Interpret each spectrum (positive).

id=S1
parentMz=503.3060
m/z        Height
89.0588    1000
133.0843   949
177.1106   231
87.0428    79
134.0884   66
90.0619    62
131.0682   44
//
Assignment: Ion formula probably C22H47O12+. This ion alone may not settle the call. tR 206 s.

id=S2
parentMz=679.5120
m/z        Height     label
679.5116   1000       precursor
661.4999   158        C36H65N6O5+ loss of H2O
210.1480   106        C12H20NO2+
209.1638   94         C12H21N2O+
662.5074   59         C36H66N6O5+•
336.2262   58
435.3315   53         C24H43N4O3+
326.2785   52
552.4481   37         C30H58N5O4+
452.3587   37         C24H46N5O3+
337.2223   27         C17H29N4O3+
436.3238   23
100.1103   21
227.1721   20
553.4431   18         C29H57N6O4+
453.3464   18
562.4037   18
343.3062   12         C18H39N4O2+
//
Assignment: [M+H]+ of C36H66N6O6; best candidate, uncertain: O=C1CCCCC(=O)NCCCCCCNC(=O)CCCCC(=O)NCCCCCCNC(=O)CCCCC(=O)NCCCCCCN1. tR 243 s.
Ranked candidates for C36H66N6O6 [M+H]+: O=C1CCCCC(=O)NCCCCCCNC(=O)CCCCC(=O)NCCCCCCNC(=O)CCCCC(=O)NCCCCCCN1: 60% | something else: 40%

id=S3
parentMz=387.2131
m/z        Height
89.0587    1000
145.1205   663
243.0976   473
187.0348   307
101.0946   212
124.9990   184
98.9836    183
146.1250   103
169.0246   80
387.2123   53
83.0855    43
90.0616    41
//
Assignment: Ion formula probably C16H36O8P+. This ion alone may not settle the call. tR 270 s.

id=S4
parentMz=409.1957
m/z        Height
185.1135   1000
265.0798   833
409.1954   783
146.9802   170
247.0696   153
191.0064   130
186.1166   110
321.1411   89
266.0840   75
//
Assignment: Ion formula C16H35NaO8P+; adduct and structure open. This ion alone may not settle the call. tR 272 s.

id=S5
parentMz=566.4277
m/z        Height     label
566.4271   1000       precursor
548.4167   504        C30H54N5O4+ loss of H2O
322.2482   215        C18H32N3O2+
435.3327   202        C24H43N4O3+
209.1635   177        C10H19N5+•
549.4208   175
228.1585   132        C12H22NO3+
114.0898   116
453.3451   83
339.2741   77         C18H35N4O2+
226.1904   75         C12H24N3O+
341.2436   74         C18H33N2O4+
436.3344   62
323.2502   43
340.2622   39
227.1753   36         C12H23N2O2+
550.4219   35
452.3589   35         C24H46N5O3+
//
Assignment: Ion C30H56N5O5+, likely [M+H]+ of C30H55N5O5; structure open. tR 225 s.
Ranked candidates for C30H55N5O5 [M+H]+: O=C1CCCCCNC(=O)CCCCCNC(=O)CCCCCNC(=O)CCCCCNC(=O)CCCCCN1: 45% | something else: 55%

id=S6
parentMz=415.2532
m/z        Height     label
89.0586    1000       C4H9O2+
133.0847   737
177.1104   118
134.0883   51
87.0420    49
90.0619    42
//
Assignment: Ion formula probably C18H39O10+. This ion alone may not settle the call. tR 193 s.

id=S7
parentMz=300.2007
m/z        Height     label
89.0587    1000       C4H9O2+ (*CCOCCO)
133.0844   751
283.1742   119        C12H27O7+ loss of NH3
177.1099   105
239.1483   66         C10H23O6+ (*OCCOCCOCCOCCOCCO)
90.0642    53
161.0613   45
//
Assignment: [M+NH4]+ of C12H26O7, probably Hexaethylene glycol, OCCOCCOCCOCCOCCOCCO. This scan alone may not settle the call. tR 159 s.
Ranked candidates for C12H26O7 [M+NH4]+: Hexaethylene glycol, OCCOCCOCCOCCOCCOCCO: 77% | something else: 23%

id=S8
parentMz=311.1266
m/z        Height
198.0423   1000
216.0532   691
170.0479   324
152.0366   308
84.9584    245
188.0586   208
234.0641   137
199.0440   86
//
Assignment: Reads as calcium adduct ion (CaC13H23N2O4+). tR 90 s.

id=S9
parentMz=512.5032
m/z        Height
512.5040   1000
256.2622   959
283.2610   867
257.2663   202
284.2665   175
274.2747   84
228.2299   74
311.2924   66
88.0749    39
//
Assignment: Ion formula C32H66NO3+; adduct and structure open. This scan alone may not settle the call. tR 550 s.

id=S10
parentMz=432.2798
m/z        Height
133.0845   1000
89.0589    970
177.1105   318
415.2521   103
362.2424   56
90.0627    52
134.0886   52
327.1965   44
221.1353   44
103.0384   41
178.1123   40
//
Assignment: Ion formula probably C18H42NO10+. This scan alone may not settle the call. tR 193 s.

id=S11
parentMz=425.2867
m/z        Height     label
425.2857   1000       precursor
215.0879   817        C8H16NaO5+
217.1036   119        C8H18NaO5+
216.0904   89
//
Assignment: Ion C22H42NaO6+, likely [M+Na]+ of C22H42O6; structure open. tR 357 s.

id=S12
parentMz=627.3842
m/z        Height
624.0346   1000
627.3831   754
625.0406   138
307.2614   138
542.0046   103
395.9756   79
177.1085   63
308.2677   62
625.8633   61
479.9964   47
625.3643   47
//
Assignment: Ion formula probably C33H51N6O6+. This scan alone may not settle the call. tR 394 s.

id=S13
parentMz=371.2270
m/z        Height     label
89.0586    1000       C4H9O2+
133.0845   501
205.0899   119
177.1105   94
90.0620    59
87.0429    51
//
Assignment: Ion formula probably C16H35O9+. This ion alone may not settle the call. tR 185 s.

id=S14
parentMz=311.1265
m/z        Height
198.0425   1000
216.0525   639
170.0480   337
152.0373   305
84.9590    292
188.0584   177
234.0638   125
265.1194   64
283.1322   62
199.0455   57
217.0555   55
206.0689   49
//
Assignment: Reads as calcium adduct ion (CaC13H23N2O4+). tR 94 s.

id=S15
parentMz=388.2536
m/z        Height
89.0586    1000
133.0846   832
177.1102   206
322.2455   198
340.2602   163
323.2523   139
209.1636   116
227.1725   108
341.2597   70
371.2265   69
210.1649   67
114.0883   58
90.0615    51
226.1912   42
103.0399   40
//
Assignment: Ion formula probably C16H38NO9+. This scan alone may not settle the call. tR 185 s.

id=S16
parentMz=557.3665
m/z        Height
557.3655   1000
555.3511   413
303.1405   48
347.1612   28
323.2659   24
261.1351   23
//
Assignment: Not annotated. tR 364 s.

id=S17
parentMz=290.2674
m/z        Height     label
242.2466   1000       C15H32NO+ loss of CH4O2
88.0749    277        C4H10NO+
290.2676   252        precursor
243.2498   115
288.2889   45
//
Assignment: Ion C16H36NO3+, likely [M+H]+ of C16H35NO3; structure open. tR 324 s.
Ranked candidates for C16H35NO3 [M+H]+: N,N-bis(2-hydroxyethyl)dodecan-1-amine oxide, CCCCCCCCCCCC[N+]([O-])(CCO)CCO: 46% | something else: 54%

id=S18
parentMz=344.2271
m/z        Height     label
89.0588    1000       C4H9O2+
133.0845   783
177.1099   193
90.0613    74
327.2006   51         C14H31O8+ loss of NH3
103.0358   49
114.0910   44
183.0769   42
//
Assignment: Ion formula probably C14H34NO8+. This ion alone may not settle the call. tR 176 s.

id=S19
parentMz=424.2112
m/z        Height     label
378.2064   1000       C24H28NO3+ loss of CH2O2
396.2197   327
379.2112   240
391.1917   177
360.1954   175        C24H26NO2+ loss of CH2O2 + H2O
397.2222   156
313.1988   41
//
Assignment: Ion formula probably C25H30NO5+. tR 188 s.

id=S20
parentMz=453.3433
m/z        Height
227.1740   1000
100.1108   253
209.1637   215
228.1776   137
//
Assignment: Ion formula C24H45N4O4+; adduct and structure open. tR 135 s.

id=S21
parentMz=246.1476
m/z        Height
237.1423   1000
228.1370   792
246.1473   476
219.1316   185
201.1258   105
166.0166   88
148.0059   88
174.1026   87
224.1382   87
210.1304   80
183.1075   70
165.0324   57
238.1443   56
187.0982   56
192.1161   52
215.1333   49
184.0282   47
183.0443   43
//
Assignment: Mass differences fit H2O to 228.1370, CH3NO to 201.1258. Low-mass fragments fit 174.1026 C10H12N3+. tR 216 s.

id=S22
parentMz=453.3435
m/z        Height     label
227.1744   1000       C12H23N2O2+
228.1767   166
209.1637   136        C12H21N2O+
114.0897   42
//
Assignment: Ion formula probably C24H45N4O4+. tR 99 s.

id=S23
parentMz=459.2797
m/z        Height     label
89.0588    1000       C4H9O2+
133.0844   770
177.1103   175
134.0880   56
//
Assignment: [M+H]+ of C20H42O11; best candidate, uncertain: decaethylene glycol, OCCOCCOCCOCCOCCOCCOCCOCCOCCOCCO. This ion alone may not settle the call. tR 199 s.

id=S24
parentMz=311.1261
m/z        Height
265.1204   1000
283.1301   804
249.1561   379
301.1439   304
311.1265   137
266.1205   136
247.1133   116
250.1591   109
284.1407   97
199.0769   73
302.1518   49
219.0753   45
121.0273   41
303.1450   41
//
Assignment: Mass differences fit CO to 283.1301, CH2O2 to 265.1204. tR 140 s.

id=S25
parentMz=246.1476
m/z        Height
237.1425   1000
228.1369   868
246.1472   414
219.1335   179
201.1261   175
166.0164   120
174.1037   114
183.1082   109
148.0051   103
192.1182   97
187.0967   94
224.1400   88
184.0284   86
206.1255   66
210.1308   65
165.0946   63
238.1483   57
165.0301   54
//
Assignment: Mass differences fit H2O to 228.1369, CH3NO to 201.1261. tR 218 s.

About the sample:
Source given for the study: Marine Sediment
MS platform: impact
Sample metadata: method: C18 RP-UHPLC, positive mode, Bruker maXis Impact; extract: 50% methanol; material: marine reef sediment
Data set: SEED Sediment Samples Dec 2018
